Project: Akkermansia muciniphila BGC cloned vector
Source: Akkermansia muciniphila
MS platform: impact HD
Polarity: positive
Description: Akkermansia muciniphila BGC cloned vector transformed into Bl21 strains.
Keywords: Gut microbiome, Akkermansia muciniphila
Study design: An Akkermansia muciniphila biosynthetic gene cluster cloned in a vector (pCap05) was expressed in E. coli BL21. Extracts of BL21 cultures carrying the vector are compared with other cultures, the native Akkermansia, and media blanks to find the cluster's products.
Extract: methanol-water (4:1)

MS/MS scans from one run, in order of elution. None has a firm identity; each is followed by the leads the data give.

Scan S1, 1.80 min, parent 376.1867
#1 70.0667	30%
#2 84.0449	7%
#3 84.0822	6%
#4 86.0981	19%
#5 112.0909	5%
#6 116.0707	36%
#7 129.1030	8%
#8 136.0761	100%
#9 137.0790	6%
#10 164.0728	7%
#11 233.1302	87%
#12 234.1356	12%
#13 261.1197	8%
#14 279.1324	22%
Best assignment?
[M+H]+ of C19H25N3O5; a weak lead is Pro-Tyr-Pro, O=C(NC(Cc1ccc(O)cc1)C(=O)N1CCCC1C(=O)O)C1CCCN1 or something close to it. (p = 0.62).
Possible structures for C19H25N3O5 [M+H]+ (probability): Pro-Tyr-Pro, O=C(NC(Cc1ccc(O)cc1)C(=O)N1CCCC1C(=O)O)C1CCCN1 (62%); Tyr-Pro-Pro, NC(Cc1ccc(O)cc1)C(=O)N1CCCC1C(=O)N1CCCC1C(=O)O (8%); not listed (30%)
Annotated peaks: 233.1302: C13H17N2O2+; 136.0761: C8H10NO+; 129.1030: C6H13N2O+; 116.0707: C5H10NO2+; 84.0449: C4H6NO+

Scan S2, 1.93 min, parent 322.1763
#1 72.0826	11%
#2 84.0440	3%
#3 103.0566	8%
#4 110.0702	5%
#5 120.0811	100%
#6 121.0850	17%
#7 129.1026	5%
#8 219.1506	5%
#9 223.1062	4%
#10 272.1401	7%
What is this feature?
Likely Val-Phe-Gly, CC(C)C(N)C(=O)NC(Cc1ccccc1)C(=O)NCC(=O)O or a close isomer (C16H23N3O4, [M+H]+). Class: Polypeptides. (p = 0.71).
Possible structures for C16H23N3O4 [M+H]+ (probability): Val-Phe-Gly, CC(C)C(N)C(=O)NC(Cc1ccccc1)C(=O)NCC(=O)O (71%); not listed (29%)
Annotated peaks: 272.1401: C15H18N3O2+ loss of CH6O2; 219.1506: C13H19N2O+; 129.1026: C6H13N2O+; 120.0811: C8H10N+

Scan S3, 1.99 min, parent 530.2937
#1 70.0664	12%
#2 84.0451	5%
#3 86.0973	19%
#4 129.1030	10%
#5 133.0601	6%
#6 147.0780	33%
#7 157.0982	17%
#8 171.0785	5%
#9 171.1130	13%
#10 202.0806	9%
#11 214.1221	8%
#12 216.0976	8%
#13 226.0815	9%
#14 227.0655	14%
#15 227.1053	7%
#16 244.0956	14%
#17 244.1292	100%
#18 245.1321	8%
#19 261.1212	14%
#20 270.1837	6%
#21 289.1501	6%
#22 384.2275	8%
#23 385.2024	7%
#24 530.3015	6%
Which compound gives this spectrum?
C22H40N7O8+; most likely C22H39N7O8 as [M+H]+. No structure assigned. This scan alone may not settle the call. (p = 0.81).
Possible structures for C22H39N7O8 [M+H]+ (probability): CCC(C)C(N)C(=O)NCC(=O)NC(C(=O)NC(CC(N)=O)C(=O)NC(CCC(N)=O)C(=O)O)C(C)C (11%); not listed (89%)
Annotated peaks: 530.3015: C22H40N7O8+ (precursor); 261.1212: C9H17N4O5+; 244.1292: C10H18N3O4+; 244.0956: C10H10N7O+; 227.1053: C11H11N6+; 171.1130: C8H15N2O2+; 157.0982: C7H13N2O2+; 129.1030: C6H13N2O+; 86.0973: C5H12N+; 84.0451: C4H6NO+; 70.0664: C4H8N+

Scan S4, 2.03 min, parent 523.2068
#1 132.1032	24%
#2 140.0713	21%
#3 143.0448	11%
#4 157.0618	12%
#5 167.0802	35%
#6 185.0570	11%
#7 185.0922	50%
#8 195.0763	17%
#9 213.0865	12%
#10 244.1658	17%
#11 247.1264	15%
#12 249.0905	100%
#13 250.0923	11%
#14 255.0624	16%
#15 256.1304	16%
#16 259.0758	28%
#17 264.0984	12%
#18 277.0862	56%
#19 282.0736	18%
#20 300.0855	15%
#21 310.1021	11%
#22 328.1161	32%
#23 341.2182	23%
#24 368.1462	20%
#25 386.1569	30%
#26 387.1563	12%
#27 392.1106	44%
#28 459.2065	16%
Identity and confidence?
Fragments with one fitting formula: 140.0713 C7H10NO2+, 132.1032 C6H14NO2+.

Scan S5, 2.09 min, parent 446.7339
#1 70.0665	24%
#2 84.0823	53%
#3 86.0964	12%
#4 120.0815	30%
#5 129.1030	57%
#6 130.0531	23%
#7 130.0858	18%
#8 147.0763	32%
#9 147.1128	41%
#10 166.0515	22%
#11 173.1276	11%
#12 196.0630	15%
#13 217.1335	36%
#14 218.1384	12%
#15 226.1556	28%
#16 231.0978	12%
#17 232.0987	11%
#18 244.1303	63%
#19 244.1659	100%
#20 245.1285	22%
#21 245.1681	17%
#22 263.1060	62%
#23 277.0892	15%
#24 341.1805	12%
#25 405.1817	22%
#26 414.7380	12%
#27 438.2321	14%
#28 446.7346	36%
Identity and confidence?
Fragments with one fitting formula: 147.1128 C6H15N2O2+, 147.0763 C5H11N2O3+, 129.1030 C6H13N2O+, 120.0815 C8H10N+, 86.0964 C5H12N+.

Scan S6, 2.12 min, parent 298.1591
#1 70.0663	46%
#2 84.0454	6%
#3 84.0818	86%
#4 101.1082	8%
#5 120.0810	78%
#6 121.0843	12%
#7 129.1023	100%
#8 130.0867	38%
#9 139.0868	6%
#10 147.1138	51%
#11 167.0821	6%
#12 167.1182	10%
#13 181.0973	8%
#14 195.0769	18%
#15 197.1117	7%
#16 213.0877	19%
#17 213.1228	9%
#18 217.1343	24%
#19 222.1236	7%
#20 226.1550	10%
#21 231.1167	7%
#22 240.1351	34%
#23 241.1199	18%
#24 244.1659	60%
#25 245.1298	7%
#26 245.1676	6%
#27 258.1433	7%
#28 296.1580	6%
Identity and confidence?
Fragments with one fitting formula: 120.0810 C8H10N+, 101.1082 C5H13N2+, 84.0818 C5H10N+, 84.0454 C4H6NO+. Candidate ion formulas, none certain: C14H24N3O2S+ 0.26.

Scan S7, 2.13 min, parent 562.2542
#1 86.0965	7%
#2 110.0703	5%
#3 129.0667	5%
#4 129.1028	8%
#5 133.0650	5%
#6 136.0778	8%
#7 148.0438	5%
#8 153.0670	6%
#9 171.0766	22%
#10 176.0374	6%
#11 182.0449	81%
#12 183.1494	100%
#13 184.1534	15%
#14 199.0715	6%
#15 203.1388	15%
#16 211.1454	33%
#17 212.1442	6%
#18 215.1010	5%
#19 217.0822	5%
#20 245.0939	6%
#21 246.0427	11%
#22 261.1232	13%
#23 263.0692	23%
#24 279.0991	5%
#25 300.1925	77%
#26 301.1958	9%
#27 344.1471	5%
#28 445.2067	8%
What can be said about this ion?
Tentative composition C23H40N5O9S+. (p = 0.63).
Annotated peaks: 344.1471: C14H22N3O7+; 300.1925: C14H26N3O4+; 279.0991: C13H15N2O5+; 245.0939: C13H13N2O3+; 217.0822: C8H13N2O5+; 212.1442: C15H18N+; 211.1454: C11H19N2O2+; 199.0715: C8H11N2O4+; 183.1494: C10H19N2O+; 182.0449: C8H8NO4+; 171.0766: C7H11N2O3+; 153.0670: C7H9N2O2+; 148.0438: C5H10NO2S+; 133.0650: C9H9O+; 129.1028: C6H13N2O+; 129.0667: C5H9N2O2+; 86.0965: C5H12N+

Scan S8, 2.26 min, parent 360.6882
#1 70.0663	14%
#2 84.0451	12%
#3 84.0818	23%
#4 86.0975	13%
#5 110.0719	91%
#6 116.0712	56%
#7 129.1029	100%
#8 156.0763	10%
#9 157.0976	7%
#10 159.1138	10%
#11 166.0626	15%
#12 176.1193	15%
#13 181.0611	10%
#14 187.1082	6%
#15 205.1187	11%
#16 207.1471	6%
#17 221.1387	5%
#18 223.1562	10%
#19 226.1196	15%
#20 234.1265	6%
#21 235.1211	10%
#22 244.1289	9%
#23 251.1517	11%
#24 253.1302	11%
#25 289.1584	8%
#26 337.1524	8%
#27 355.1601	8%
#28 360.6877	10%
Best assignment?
Fragments with one fitting formula: 129.1029 C6H13N2O+, 116.0712 C5H10NO2+, 86.0975 C5H12N+, 84.0818 C5H10N+, 84.0451 C4H6NO+.

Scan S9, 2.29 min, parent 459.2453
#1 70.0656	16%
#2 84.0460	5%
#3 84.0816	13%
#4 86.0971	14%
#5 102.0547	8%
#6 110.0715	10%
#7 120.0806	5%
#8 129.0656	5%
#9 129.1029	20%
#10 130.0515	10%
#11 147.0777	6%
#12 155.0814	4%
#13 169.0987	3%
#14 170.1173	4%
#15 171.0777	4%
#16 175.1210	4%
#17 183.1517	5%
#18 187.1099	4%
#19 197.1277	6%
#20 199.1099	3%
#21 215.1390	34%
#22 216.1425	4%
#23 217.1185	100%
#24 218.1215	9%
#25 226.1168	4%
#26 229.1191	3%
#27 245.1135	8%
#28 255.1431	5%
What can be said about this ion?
C20H35N4O8+; most likely C20H34N4O8 as [M+H]+. No structure assigned. (p = 0.82).
Annotated peaks: 245.1135: C10H17N2O5+; 217.1185: C9H17N2O4+; 215.1390: C10H19N2O3+; 171.0777: C7H11N2O3+; 170.1173: C9H16NO2+; 147.0777: C5H11N2O3+; 129.1029: C6H13N2O+; 129.0656: C5H9N2O2+; 120.0806: C8H10N+; 110.0715: C5H8N3+; 102.0547: C4H8NO2+; 86.0971: C5H12N+; 84.0816: C5H10N+; 70.0656: C4H8N+

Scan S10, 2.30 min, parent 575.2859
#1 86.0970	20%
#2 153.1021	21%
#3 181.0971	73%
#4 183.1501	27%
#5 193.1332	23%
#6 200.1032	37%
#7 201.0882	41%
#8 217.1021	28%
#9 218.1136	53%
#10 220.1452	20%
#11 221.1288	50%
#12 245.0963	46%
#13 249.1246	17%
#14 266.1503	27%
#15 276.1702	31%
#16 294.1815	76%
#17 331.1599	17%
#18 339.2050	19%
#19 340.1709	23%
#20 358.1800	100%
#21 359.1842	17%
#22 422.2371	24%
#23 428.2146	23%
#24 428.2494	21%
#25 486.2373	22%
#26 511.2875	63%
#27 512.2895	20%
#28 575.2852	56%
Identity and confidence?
C27H39N6O8+; most likely C27H38N6O8 as [M+H]+. No structure assigned. This scan alone may not settle the call. (p = 0.77).
Possible structures for C27H38N6O8 [M+H]+ (probability): NC(=O)CCC(NC(=O)C1CCCN1C(=O)C1CCCN1C(=O)C(N)Cc1ccccc1)C(=O)NC(CO)C(=O)O (40%); not listed (60%)
Annotated peaks: 575.2852: C27H39N6O8+ (precursor); 486.2373: C24H32N5O6+ loss of C3H7NO2; 428.2146: C18H30N5O7+; 358.1800: C24H24NO2+; 340.1709: C24H22NO+; 339.2050: C16H27N4O4+; 331.1599: C8H23N6O8+; 294.1815: C15H24N3O3+; 266.1503: C13H20N3O3+; 249.1246: C13H17N2O3+; 245.0963: C18H13O+; 221.1288: C12H17N2O2+; 220.1452: C12H18N3O+; 218.1136: C8H16N3O4+; 217.1021: C17H13+; 200.1032: C8H14N3O3+; 193.1332: C9H15N5+•; 183.1501: C10H19N2O+; 181.0971: C9H13N2O2+; 153.1021: C8H13N2O+; 86.0970: C5H12N+

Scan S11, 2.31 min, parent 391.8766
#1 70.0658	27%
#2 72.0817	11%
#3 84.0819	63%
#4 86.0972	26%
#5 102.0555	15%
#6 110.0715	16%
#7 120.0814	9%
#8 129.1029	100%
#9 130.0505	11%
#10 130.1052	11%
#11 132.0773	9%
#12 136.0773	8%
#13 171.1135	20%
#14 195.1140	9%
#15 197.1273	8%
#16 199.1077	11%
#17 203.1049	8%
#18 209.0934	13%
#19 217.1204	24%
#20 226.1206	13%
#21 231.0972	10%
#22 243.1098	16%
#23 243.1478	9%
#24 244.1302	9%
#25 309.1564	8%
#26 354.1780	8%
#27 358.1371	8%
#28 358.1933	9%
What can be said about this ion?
Fragments with one fitting formula: 171.1135 C8H15N2O2+, 130.0505 C5H8NO3+, 129.1029 C6H13N2O+, 120.0814 C8H10N+, 110.0715 C5H8N3+, 102.0555 C4H8NO2+, 86.0972 C5H12N+, 84.0819 C5H10N+, 72.0817 C4H10N+, 70.0658 C4H8N+.

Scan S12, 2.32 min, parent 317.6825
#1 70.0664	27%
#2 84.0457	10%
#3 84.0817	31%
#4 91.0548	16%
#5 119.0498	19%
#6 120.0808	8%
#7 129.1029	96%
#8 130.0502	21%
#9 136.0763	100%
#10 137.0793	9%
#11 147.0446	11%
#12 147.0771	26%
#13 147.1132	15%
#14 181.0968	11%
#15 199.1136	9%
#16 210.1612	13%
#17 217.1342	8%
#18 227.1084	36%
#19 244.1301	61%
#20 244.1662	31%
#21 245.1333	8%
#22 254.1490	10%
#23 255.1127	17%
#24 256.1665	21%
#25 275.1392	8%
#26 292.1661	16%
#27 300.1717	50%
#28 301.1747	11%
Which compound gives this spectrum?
Fragments with one fitting formula: 91.0548 C7H7+, 84.0817 C5H10N+.

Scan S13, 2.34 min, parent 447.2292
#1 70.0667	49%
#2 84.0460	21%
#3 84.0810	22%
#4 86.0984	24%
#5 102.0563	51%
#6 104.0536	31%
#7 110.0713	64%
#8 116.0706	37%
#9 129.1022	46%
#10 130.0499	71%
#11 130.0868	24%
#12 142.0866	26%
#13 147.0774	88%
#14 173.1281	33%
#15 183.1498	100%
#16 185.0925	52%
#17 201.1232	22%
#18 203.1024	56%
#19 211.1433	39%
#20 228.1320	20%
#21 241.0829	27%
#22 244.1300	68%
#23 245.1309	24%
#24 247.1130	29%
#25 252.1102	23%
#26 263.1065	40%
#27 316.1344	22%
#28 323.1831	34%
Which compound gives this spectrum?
Fragments with one fitting formula: 130.0868 C6H12NO2+, 130.0499 C5H8NO3+, 116.0706 C5H10NO2+, 110.0713 C5H8N3+, 84.0810 C5H10N+.

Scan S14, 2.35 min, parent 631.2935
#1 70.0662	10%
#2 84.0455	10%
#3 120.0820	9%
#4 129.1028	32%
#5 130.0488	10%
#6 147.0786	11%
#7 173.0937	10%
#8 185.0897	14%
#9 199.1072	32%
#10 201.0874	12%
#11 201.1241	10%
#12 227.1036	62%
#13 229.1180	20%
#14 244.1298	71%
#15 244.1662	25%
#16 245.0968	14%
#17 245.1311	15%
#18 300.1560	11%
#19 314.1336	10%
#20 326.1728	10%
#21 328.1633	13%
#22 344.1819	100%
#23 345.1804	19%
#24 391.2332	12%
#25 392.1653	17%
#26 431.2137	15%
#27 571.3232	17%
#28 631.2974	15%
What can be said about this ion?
C26H43N6O12+; most likely C26H42N6O12 as [M+H]+. No structure assigned. (p = 0.77).
Annotated peaks: 631.2974: C26H43N6O12+ (precursor); 344.1819: C15H26N3O6+; 328.1633: C13H22N5O5+; 326.1728: C15H24N3O5+; 300.1560: C13H22N3O5+; 245.0968: C18H13O+; 244.1662: C11H22N3O3+; 244.1298: C10H18N3O4+; 227.1036: C10H15N2O4+; 201.1241: C9H17N2O3+; 201.0874: C8H13N2O4+; 199.1072: C7H13N5O2+•; 173.0937: C7H13N2O3+; 129.1028: C6H13N2O+; 120.0820: C8H10N+; 84.0455: C4H6NO+; 70.0662: C4H8N+

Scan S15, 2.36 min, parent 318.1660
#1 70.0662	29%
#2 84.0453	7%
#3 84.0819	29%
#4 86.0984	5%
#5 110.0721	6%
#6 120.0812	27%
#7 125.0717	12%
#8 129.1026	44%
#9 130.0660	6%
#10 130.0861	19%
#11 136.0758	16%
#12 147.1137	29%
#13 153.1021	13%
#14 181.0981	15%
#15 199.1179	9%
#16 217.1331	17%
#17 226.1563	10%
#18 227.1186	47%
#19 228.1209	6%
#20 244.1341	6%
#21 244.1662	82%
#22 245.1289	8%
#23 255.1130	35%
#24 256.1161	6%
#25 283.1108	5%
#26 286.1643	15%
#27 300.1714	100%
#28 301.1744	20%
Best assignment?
C13H24N3O6+; most likely C13H23N3O6 as [M+H]+. No structure assigned. This scan alone may not settle the call. (p = 0.77).
Annotated peaks: 244.1662: C11H22N3O3+ loss of C2H2O3; 226.1563: C11H20N3O2+ loss of C2H4O4; 181.0981: C9H13N2O2+; 153.1021: C8H13N2O+; 147.1137: C6H15N2O2+; 136.0758: C8H10NO+; 130.0861: C6H12NO2+; 130.0660: C9H8N+; 129.1026: C6H13N2O+; 125.0717: C6H9N2O+; 120.0812: C8H10N+; 110.0721: C5H8N3+; 84.0819: C5H10N+; 84.0453: C4H6NO+; 70.0662: C4H8N+

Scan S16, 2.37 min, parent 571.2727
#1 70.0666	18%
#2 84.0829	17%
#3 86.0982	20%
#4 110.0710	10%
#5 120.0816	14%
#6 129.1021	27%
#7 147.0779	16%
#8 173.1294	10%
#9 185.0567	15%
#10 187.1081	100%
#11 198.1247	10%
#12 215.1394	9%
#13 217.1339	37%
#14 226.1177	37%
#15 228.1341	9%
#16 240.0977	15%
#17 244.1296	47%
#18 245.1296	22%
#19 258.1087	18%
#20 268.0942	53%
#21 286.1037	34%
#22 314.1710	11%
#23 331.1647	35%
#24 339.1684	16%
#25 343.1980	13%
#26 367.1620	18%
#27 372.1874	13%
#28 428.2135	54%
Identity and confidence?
Fragments with one fitting formula: 120.0816 C8H10N+, 110.0710 C5H8N3+.

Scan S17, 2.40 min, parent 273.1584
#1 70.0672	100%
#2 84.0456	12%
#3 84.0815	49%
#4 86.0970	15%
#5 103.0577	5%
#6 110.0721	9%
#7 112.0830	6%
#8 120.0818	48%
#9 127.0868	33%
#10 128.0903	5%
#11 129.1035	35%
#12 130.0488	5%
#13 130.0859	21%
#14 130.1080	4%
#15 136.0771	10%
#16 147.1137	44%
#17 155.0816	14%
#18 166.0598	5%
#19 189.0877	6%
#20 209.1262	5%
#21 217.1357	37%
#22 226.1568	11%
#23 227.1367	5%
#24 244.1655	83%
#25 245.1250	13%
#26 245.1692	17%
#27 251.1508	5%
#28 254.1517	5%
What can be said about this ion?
Fragments with one fitting formula: 129.1035 C6H13N2O+, 120.0818 C8H10N+, 86.0970 C5H12N+, 84.0815 C5H10N+.

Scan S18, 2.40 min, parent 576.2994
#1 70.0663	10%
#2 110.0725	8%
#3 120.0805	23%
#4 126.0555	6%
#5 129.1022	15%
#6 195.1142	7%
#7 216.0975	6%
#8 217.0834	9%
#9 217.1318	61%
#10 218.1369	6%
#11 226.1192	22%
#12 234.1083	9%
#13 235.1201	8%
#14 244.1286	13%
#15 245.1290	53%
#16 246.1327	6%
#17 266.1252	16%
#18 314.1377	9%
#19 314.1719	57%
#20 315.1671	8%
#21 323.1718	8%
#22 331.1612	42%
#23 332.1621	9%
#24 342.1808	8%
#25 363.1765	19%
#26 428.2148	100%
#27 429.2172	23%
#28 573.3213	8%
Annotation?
Fragments with one fitting formula: 126.0555 C6H8NO2+, 120.0805 C8H10N+.

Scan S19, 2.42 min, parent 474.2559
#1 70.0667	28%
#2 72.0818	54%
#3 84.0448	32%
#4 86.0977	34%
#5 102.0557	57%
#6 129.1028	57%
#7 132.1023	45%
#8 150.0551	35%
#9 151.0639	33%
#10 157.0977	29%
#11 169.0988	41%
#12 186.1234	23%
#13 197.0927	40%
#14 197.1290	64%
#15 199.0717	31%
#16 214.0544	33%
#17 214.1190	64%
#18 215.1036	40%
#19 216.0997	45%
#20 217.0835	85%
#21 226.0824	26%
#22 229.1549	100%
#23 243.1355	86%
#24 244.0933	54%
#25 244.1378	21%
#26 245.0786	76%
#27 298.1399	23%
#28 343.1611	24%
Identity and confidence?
Fragments with one fitting formula: 157.0977 C7H13N2O2+, 129.1028 C6H13N2O+, 102.0557 C4H8NO2+, 84.0448 C4H6NO+, 72.0818 C4H10N+.
